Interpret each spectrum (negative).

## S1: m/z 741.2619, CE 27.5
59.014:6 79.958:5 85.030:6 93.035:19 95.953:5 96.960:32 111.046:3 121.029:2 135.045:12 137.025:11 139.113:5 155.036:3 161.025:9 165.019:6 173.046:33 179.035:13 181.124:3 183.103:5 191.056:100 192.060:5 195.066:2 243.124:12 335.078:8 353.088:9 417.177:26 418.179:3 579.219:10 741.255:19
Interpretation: Best ion formula, uncertain: C34H45O18-. Estimated probability 0.63.
Peak formulas, by exact mass: m/z 741.255 C34H45O18- (precursor); m/z 417.177 C19H29O10-; m/z 353.088 C16H17O9-; m/z 335.078 C16H15O8-; m/z 243.124 C12H19O5-; m/z 191.056 C7H11O6-; m/z 183.103 C10H15O3-; m/z 179.035 C9H7O4-; m/z 173.046 C7H9O5-; m/z 165.019 C8H5O4-; m/z 161.025 C9H5O3-; m/z 139.113 C9H15O-; m/z 137.025 C7H5O3-; m/z 135.045 C8H7O2-; m/z 93.035 C6H5O-; m/z 85.030 C4H5O2-; m/z 59.014 C2H3O2-

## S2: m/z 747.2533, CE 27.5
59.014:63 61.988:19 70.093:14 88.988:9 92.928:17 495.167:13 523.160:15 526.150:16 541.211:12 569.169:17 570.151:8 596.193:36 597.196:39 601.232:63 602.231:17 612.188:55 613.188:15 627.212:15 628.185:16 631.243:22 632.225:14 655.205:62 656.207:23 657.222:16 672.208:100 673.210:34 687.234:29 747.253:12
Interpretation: Losses from the precursor: C2H4O2 to 687.234. Small ions: 59.014 C2H3O2-.

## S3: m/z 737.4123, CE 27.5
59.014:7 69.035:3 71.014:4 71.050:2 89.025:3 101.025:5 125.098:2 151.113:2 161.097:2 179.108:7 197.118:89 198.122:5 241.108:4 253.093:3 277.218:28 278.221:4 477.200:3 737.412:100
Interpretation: C39H61O13-; most likely C39H62O13 as [M-H]-. No structure assigned. Estimated probability 0.77.
Peak formulas, by exact mass: m/z 737.412 C39H61O13- (precursor); m/z 277.218 C18H29O2-; m/z 241.108 C12H17O5-; m/z 197.118 C11H17O3-; m/z 179.108 C11H15O2-; m/z 101.025 C4H5O3-; m/z 71.014 C3H3O2-; m/z 59.014 C2H3O2-

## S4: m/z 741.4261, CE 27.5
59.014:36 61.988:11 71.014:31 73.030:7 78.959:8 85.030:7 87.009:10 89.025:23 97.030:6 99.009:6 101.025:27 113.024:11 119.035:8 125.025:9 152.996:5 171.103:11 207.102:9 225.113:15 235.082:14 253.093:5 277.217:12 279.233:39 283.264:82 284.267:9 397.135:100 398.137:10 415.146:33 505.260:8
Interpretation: Small ions: 171.103 C9H15O3-, 125.025 C6H5O3-, 113.024 C5H5O3-, 101.025 C4H5O3-, 99.009 C4H3O3-, 97.030 C5H5O2-, 89.025 C3H5O3-, 87.009 C3H3O3-, 85.030 C4H5O2-, 73.030 C3H5O2-, 71.014 C3H3O2-, 59.014 C2H3O2-. Possible markers: 89.025 (lactate).

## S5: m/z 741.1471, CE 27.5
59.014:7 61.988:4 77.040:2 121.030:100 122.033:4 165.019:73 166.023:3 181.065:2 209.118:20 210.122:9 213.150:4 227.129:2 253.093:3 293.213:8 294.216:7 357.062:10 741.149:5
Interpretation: Tentatively O=C(O)c1ccc(C(=O)OCCOC(=O)c2ccc(C(=O)OCCOC(=O)c3ccc(C(=O)OCCOC(=O)c4ccc(C(=O)O)cc4)cc3)cc2)cc1 (C38H30O16, [M-H]-). Estimated probability 0.53.
Peak formulas, by exact mass: m/z 741.149 C38H29O16- (precursor); m/z 357.062 C18H13O8-; m/z 165.019 C8H5O4-; m/z 121.030 C7H5O2-; m/z 59.014 C2H3O2-
Ranked candidates for C38H30O16 [M-H]-: O=C(O)c1ccc(C(=O)OCCOC(=O)c2ccc(C(=O)OCCOC(=O)c3ccc(C(=O)OCCOC(=O)c4ccc(C(=O)O)cc4)cc3)cc2)cc1: 0.53; O=C(O)c1cccc(C(=O)OCCOC(=O)c2cccc(C(=O)OCCOC(=O)c3cccc(C(=O)OCCOC(=O)c4cccc(C(=O)O)c4)c3)c2)c1 (in silico): 0.03; not listed: 0.44

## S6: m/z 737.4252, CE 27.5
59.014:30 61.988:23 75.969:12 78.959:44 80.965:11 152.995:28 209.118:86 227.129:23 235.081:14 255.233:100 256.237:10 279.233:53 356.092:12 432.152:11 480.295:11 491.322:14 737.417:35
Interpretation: Best ion formula, uncertain: C36H66O13P-. Estimated probability 0.58.
Peak formulas, by exact mass: m/z 255.233 C16H31O2-; m/z 227.129 C12H19O4-; m/z 209.118 C12H17O3-; m/z 152.995 C3H6O5P-; m/z 78.959 O3P-; m/z 59.014 C2H3O2-

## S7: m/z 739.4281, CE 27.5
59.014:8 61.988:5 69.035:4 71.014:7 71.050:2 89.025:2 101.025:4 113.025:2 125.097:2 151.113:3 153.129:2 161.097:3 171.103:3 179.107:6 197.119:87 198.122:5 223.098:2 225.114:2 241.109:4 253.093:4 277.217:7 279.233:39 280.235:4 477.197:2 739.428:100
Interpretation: Small ions: 71.014 C3H3O2-, 59.014 C2H3O2-.

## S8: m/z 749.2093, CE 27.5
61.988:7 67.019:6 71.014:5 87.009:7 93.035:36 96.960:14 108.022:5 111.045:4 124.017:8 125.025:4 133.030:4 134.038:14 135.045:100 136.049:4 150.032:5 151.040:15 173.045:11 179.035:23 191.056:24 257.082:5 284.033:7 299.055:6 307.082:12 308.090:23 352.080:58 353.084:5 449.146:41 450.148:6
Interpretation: Best ion formula, uncertain: C38H37O16-. Estimated probability 0.60.
Peak formulas, by exact mass: m/z 449.146 C22H25O10-; m/z 352.080 C16H16O9-•; m/z 308.090 C15H16O7-•; m/z 307.082 C15H15O7-; m/z 257.082 C15H13O4-; m/z 191.056 C7H11O6-; m/z 179.035 C9H7O4-; m/z 173.045 C7H9O5-; m/z 151.040 C8H7O3-; m/z 135.045 C8H7O2-; m/z 134.038 C8H6O2-•; m/z 133.030 C8H5O2-; m/z 111.045 C6H7O2-; m/z 93.035 C6H5O-; m/z 87.009 C3H3O3-; m/z 71.014 C3H3O2-; m/z 67.019 C4H3O-

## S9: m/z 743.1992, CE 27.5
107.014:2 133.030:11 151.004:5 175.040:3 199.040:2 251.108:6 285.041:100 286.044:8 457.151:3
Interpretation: Ranked ion formulas (unconfirmed): C31H39N2O17S- 0.28.

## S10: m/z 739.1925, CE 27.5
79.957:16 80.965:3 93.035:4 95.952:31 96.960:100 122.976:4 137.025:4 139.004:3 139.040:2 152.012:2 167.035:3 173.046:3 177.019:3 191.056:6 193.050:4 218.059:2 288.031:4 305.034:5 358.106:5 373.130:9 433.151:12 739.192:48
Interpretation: Ranked ion formulas (unconfirmed): C33H39O17S- 0.13.

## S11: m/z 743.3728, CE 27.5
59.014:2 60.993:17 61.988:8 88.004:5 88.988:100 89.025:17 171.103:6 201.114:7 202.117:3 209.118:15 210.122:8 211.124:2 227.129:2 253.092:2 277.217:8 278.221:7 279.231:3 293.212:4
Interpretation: Small ions: 171.103 C9H15O3-, 89.025 C3H5O3-. Possible markers: 89.025 (lactate).

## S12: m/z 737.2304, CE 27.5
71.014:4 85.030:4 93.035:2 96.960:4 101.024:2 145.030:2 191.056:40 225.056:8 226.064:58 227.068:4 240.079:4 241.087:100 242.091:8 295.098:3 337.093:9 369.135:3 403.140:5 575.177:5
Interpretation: C34H41O18-; most likely C34H42O18 as [M-H]-. No structure assigned. Estimated probability 0.76.
Peak formulas, by exact mass: m/z 575.177 C28H31O13-; m/z 403.140 C21H23O8-; m/z 241.087 C15H13O3-; m/z 226.064 C14H10O3-•; m/z 225.056 C14H9O3-; m/z 191.056 C7H11O6-; m/z 85.030 C4H5O2-; m/z 71.014 C3H3O2-

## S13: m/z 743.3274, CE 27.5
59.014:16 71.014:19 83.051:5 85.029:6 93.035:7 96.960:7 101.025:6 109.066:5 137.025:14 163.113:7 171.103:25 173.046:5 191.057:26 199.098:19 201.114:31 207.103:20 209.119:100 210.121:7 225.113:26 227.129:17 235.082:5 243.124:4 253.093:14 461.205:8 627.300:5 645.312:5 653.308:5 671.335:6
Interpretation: Small ions: 171.103 C9H15O3-, 163.113 C11H15O-, 109.066 C7H9O-, 101.025 C4H5O3-, 93.035 C6H5O-, 85.029 C4H5O2-, 71.014 C3H3O2-, 59.014 C2H3O2-. Ranked ion formulas (unconfirmed): C39H51O14- 0.23.

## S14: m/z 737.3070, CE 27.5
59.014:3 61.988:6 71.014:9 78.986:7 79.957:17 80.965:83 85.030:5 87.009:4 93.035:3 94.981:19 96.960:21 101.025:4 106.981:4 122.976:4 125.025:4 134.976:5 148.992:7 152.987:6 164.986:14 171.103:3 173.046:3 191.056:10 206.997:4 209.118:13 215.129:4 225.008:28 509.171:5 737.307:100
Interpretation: Best ion formula, uncertain: C33H53O16S-. Estimated probability 0.77.
Peak formulas, by exact mass: m/z 737.307 C33H53O16S- (precursor); m/z 509.171 C21H33O12S-; m/z 225.008 C6H9O7S-; m/z 215.129 C11H19O4-; m/z 209.118 C12H17O3-; m/z 206.997 C6H7O6S-; m/z 191.056 C7H11O6-; m/z 164.986 C4H5O5S-; m/z 152.987 C3H5O5S-; m/z 148.992 C4H5O4S-; m/z 134.976 C3H3O4S-; m/z 125.025 C6H5O3-; m/z 122.976 C2H3O4S-; m/z 106.981 C2H3O3S-; m/z 101.025 C4H5O3-; m/z 96.960 HO4S-; m/z 94.981 CH3O3S-; m/z 87.009 C3H3O3-; m/z 85.030 C4H5O2-; m/z 80.965 HO3S-; m/z 78.986 CH3O2S-; m/z 71.014 C3H3O2-; m/z 59.014 C2H3O2-

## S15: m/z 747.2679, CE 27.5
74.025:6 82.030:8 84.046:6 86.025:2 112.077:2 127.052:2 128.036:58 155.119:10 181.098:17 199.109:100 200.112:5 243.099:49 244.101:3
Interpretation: Ranked ion formulas (unconfirmed): C28H47N2O21- 0.87; C41H39N4O10- 0.09. Under C28H47N2O21-: fragment formulas: 243.099 C10H15N2O5-, 199.109 C9H15N2O3-, 181.098 C9H13N2O2-, 155.119 C8H15N2O-, 128.036 C5H6NO3-, 84.046 C4H6NO-, 82.030 C4H4NO-, 74.025 C2H4NO2-.

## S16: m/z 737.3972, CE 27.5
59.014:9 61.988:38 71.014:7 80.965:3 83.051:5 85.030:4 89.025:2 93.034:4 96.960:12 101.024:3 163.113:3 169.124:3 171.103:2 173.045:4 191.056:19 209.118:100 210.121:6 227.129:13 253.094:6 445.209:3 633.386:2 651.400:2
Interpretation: Small ions: 71.014 C3H3O2-, 59.014 C2H3O2-.

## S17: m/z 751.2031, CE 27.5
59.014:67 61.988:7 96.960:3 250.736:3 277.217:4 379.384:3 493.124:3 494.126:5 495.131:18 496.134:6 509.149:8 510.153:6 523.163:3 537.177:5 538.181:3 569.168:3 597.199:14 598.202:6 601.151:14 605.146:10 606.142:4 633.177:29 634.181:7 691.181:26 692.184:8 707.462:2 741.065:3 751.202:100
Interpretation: Losses from the precursor: C2H4O2 to 691.181, C6H10O4 to 605.146. Small ions: 59.014 C2H3O2-.

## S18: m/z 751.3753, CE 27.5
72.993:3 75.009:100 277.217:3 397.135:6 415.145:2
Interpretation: Small ions: 75.009 C2H3O3-. Ranked ion formulas (unconfirmed): C40H55N4O8S- 0.16.

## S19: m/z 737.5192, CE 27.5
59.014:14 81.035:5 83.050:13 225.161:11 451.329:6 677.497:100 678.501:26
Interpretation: Small ions: 83.050 C5H7O-, 59.014 C2H3O2-.

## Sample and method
Source given for the study: Juncus setchuensis
Instrument: Q Exactive
Study: Reference metabolome of Juncus setchuensis, several tissues, redundant spectra removed
